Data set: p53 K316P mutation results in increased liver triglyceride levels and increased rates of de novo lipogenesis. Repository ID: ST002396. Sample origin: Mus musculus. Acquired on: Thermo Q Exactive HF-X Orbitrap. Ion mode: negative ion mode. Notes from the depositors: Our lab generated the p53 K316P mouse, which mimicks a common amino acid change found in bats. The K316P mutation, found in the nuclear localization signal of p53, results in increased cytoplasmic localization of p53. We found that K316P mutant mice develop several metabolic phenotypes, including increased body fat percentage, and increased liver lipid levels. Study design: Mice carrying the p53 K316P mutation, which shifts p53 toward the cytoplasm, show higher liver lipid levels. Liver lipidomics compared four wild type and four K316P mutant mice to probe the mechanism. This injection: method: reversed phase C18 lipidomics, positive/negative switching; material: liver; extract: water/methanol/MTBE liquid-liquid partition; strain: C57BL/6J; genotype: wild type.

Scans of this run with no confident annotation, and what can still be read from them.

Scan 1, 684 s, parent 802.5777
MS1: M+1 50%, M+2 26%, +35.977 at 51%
{"mz_values": [327.233,279.233,283.244,78.958,255.232,492.347,281.248,61.006,140.011,474.339,61.003,59.013,129.104,83.083], "intensity_values": [100,62,57,41,30,30,24,21,19,15,15,14,13,12], "ann": ["C22H31O2-","C18H31O2-","C21H31-","","","C25H51NO6P-","","","C6H4O4-•","C25H49NO5P-","","","",""]}
A weak lead: PE O-42:7, C47H82NO7P, [M-H]-.

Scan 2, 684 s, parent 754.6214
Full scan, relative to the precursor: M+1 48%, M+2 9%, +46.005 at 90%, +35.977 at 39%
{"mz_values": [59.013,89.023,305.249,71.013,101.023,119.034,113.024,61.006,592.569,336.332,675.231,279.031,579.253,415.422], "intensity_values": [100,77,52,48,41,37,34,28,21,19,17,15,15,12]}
The ion is C44H84NO8-.

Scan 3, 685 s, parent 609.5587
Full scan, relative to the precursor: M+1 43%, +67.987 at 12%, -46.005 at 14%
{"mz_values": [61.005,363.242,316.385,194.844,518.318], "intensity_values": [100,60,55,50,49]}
The ion is C37H73N2O4-. This ion alone may not settle the call. Some main peaks are unassigned, so the spectrum may be mixed.

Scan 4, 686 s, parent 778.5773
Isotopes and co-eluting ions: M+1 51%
{"mz_values": [331.265,78.958,140.011,464.316,302.184,61.009,709.667,267.270,61.012,196.038,446.303,712.751,643.772,507.481], "intensity_values": [100,10,9,9,7,6,5,5,5,4,4,4,4,3], "ann": ["C22H35O2-","","","C23H47NO6P-","","","","C18H35O-","","C5H11NO5P-","","","",""]}
A weak lead: PE O-40:5, C45H82NO7P, [M-H]-.

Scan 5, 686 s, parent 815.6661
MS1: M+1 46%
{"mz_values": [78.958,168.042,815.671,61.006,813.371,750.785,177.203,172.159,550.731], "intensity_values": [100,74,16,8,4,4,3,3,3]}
Ion formula probably C46H92N2O7P-. This ion alone may not settle the call.

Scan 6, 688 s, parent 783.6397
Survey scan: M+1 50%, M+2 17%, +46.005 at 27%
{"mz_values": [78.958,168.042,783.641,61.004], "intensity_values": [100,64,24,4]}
Ion formula probably C45H88N2O6P-.

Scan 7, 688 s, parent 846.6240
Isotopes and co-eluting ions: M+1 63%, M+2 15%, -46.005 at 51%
{"mz_values": [281.249,331.264,215.010,297.279,295.265,78.958,214.985,60.944,134.853,123.117,148.107], "intensity_values": [100,98,50,43,30,30,22,19,10,9,9], "ann": ["C18H33O2-","C22H35O2-","","","C19H35O2-","","","","","",""]}
The ion is C46H89NO10P-. This scan alone may not settle the call.

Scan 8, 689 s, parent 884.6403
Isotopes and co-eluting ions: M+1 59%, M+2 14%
{"mz_values": [305.249,311.298,333.279,78.958,659.860,407.927,849.356,274.096,768.157,200.067,207.763,65.909], "intensity_values": [100,45,18,15,11,11,11,11,10,9,9,9], "ann": ["C20H33O2-","C20H39O2-","","","","","","","","","",""]}
Likely formula C48H90NO8P ([M+HCOO]-, ion C49H91NO10P-). Class: Glycerophospholipids. This scan alone may not settle the call.

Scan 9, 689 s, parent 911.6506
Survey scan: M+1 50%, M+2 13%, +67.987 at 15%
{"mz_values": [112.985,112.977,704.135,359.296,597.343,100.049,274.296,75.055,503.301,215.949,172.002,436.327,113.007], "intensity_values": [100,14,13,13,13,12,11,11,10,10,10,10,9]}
The ion is C48H93N2NaO10P-. This ion alone may not settle the call.

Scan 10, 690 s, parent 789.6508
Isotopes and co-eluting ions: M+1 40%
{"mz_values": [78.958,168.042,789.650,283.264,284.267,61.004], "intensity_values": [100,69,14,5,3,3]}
The ion is C44H90N2O7P-. This ion alone may not settle the call.

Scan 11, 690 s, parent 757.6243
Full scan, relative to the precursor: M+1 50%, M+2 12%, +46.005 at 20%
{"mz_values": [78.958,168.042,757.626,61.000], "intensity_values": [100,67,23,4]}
Ion formula probably C43H86N2O6P-.

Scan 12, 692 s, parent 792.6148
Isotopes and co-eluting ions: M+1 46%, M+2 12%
{"mz_values": [255.233,61.003,78.958,64.068,196.179,120.906], "intensity_values": [100,13,7,7,7,7], "ann": ["C16H31O2-","","","","",""]}
Probably PC O-33:0, C41H84NO7P, as [M+CH3COO]-. This scan alone may not settle the call.

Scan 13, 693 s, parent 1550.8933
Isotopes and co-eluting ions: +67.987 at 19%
{"mz_values": [331.265,306.084,1482.895,328.064,158.045,172.317,220.084,259.548], "intensity_values": [100,75,67,54,26,21,21,20], "ann": ["C22H35O2-","C11H16NO9-","","","C4H9NNaO4-","","C8H14NO6-",""]}
[M-H+HCOONa]- of C73H133N3O27; a weak lead is CCCCCCCCCCCCCC=CC(O)C(COC1OC(CO)C(OC2OC(CO)C(OC3OC(CO)C(O)C(O)C3NC(C)=O)C(OC3(C(=O)O)CC(O)C(NC(=O)CO)C(C(O)C(O)CO)O3)C2O)C(O)C1O)NC(=O)CCCCCCCCCCCCCCCCCCCCCCC or something close to it. This ion alone may not settle the call.

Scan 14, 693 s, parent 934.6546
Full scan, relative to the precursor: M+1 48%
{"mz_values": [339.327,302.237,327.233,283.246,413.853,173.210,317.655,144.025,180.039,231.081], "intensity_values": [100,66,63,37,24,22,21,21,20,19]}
Ion formula probably C53H93NO10P-.

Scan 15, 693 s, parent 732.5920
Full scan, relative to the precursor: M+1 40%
{"mz_values": [255.233,283.263,78.958,61.000,667.993,269.250,487.282,118.045], "intensity_values": [100,8,6,5,4,4,4,4], "ann": ["C16H31O2-","","","","","","",""]}
Probably PE O-36:0, C41H84NO7P, as [M-H]-. This scan alone may not settle the call.

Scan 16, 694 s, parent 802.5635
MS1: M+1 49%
{"mz_values": [279.233,302.190,255.232,706.703,61.007,388.071,327.235,99.130], "intensity_values": [100,36,35,25,21,18,17,16], "ann": ["C18H31O2-","C15H29NO3P-","","","","","C22H31O2-",""]}
A weak lead: PC 34:2, C42H80NO8P, [M+HCOO]-.

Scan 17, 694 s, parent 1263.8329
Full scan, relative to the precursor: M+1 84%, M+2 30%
{"mz_values": [290.088,87.008,142.050,705.456,126.055,113.024,1051.536,101.024,262.233,202.059,149.910], "intensity_values": [100,49,15,11,9,8,7,7,6,6,5], "ann": ["C11H16NO8-","","","","","","","C4H5O3-","","",""]}
Likely formula C65H120N2O21 ([M-H]-, ion C65H119N2O21-).
Candidates for C65H120N2O21 [M-H]-, with the chance of each: GM3 d18:1/24:0, CCCCCCCCCCCCCC=CC(O)C(COC1OC(CO)C(OC2OC(CO)C(O)C(OC3(C(=O)O)CC(O)C(NC(C)=O)C(C(O)C(O)CO)O3)C2O)C(O)C1O)NC(=O)CCCCCCCCCCCCCCCCCCCCCCC (28%); GM3 d20:1/22:0, CCCCCCCCCCCCCCCC=CC(O)C(COC1OC(CO)C(OC2OC(CO)C(O)C(OC3(C(=O)O)CC(O)C(NC(C)=O)C(C(O)C(O)CO)O3)C2O)C(O)C1O)NC(=O)CCCCCCCCCCCCCCCCCCCCC (10%); something else (62%)

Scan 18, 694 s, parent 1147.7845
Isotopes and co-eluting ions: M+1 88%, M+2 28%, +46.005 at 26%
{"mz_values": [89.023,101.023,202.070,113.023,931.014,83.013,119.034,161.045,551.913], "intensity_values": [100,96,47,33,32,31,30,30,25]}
Likely formula C60H112N2O18 ([M-H]-, ion C60H111N2O18-).

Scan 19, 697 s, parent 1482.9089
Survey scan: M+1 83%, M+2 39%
{"mz_values": [306.083,1482.895,158.046,116.034,154.051,262.093,113.024,218.067,290.222,1175.797,142.051,1351.439,967.964,1079.892], "intensity_values": [100,32,29,25,17,15,15,14,12,12,10,9,9,9], "ann": ["C11H16NO9-","C73H132N3O27- precursor","C6H8NO4-","","","","C5H5O3-","C8H12NO6-","","","C6H8NO3-","","",""]}
[M-H]- of C73H133N3O27; a weak lead is CCCCCCCCCCCCCC=CC(O)C(COC1OC(CO)C(OC2OC(CO)C(OC3OC(CO)C(O)C(O)C3NC(C)=O)C(OC3(C(=O)O)CC(O)C(NC(=O)CO)C(C(O)C(O)CO)O3)C2O)C(O)C1O)NC(=O)CCCCCCCCCCCCCCCCCCCCCCC or something close to it.
Candidates for C73H133N3O27 [M-H]-, with the chance of each: CCCCCCCCCCCCCC=CC(O)C(COC1OC(CO)C(OC2OC(CO)C(OC3OC(CO)C(O)C(O)C3NC(C)=O)C(OC3(C(=O)O)CC(O)C(NC(=O)CO)C(C(O)C(O)CO)O3)C2O)C(O)C1O)NC(=O)CCCCCCCCCCCCCCCCCCCCCCC (17%); something else (83%)

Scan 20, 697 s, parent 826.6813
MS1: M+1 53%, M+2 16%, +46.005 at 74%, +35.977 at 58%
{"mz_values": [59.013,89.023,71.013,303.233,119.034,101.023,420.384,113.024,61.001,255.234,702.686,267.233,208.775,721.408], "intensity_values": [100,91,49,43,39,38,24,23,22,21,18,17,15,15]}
Ion formula probably C48H92NO9-. This ion alone may not settle the call.

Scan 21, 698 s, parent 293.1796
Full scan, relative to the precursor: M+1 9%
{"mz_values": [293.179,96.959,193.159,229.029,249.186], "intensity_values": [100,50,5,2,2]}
Likely formula C14H30O4S ([M-H]-, ion C14H29O4S-).

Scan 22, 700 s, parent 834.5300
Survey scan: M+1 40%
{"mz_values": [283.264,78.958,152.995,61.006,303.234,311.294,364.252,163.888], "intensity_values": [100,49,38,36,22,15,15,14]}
[M-H]- of PS 40:6, C46H78NO10P.

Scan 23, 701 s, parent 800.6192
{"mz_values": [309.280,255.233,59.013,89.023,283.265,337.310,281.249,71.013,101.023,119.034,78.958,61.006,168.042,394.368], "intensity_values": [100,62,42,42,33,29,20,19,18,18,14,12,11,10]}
Likely formula C45H88NO8P ([M-H]-, ion C45H87NO8P-). The spectrum may be mixed.

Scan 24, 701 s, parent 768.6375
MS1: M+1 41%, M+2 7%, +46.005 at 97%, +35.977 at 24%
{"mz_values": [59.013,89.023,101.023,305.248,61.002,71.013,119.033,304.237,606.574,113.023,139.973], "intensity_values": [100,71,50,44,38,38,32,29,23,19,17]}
Ion formula probably C45H86NO8-. This ion alone may not settle the call.

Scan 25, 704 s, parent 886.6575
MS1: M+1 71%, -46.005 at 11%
{"mz_values": [281.249,337.312,255.234,335.297,78.958,363.330,879.032,616.316,68.970,283.266,530.504,302.245,441.263], "intensity_values": [100,49,45,42,41,31,26,22,21,20,19,19,18], "ann": ["C18H33O2-","C22H41O2-","C16H31O2-","C22H39O2-","","","","","","C18H35O2-","","","C20H42O8P-"]}
Ion formula probably C49H93NO10P-. This scan alone may not settle the call.

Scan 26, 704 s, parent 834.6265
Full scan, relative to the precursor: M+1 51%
{"mz_values": [283.265,255.233,311.294,152.995,78.958,61.005,768.878,214.231,168.043,192.987,68.905,338.312,406.928,103.928], "intensity_values": [100,45,25,13,10,7,5,4,4,4,4,4,4,4], "ann": ["C18H35O2-","C16H31O2-","","","","","","","C4H11NO4P-","","","","",""]}
Probably PC 36:0, C44H88NO8P, as [M+HCOO]-.

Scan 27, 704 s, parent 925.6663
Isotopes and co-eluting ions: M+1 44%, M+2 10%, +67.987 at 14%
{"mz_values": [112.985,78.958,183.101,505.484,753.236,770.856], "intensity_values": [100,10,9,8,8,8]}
The ion is C49H95N2NaO10P-. This ion alone may not settle the call.

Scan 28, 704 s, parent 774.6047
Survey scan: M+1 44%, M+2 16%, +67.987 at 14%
{"mz_values": [283.265,255.234,311.296,78.958,61.001,168.043,723.653,313.098,455.776,157.054], "intensity_values": [100,57,35,16,10,8,5,5,5,4], "ann": ["C18H35O2-","C16H31O2-","C20H39O2-","","","","","","",""]}
Likely formula C43H86NO8P ([M-H]-, ion C43H85NO8P-). Class: Glycerophospholipids.

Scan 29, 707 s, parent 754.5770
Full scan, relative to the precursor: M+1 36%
{"mz_values": [279.233,302.233,61.003,78.958,307.264,343.088,280.303,276.958,638.807,162.805], "intensity_values": [100,10,9,9,7,5,4,4,4,4], "ann": ["C18H31O2-","","","","","","","","",""]}
Probably PE O-38:3, C43H82NO7P, as [M-H]-. This scan alone may not settle the call.
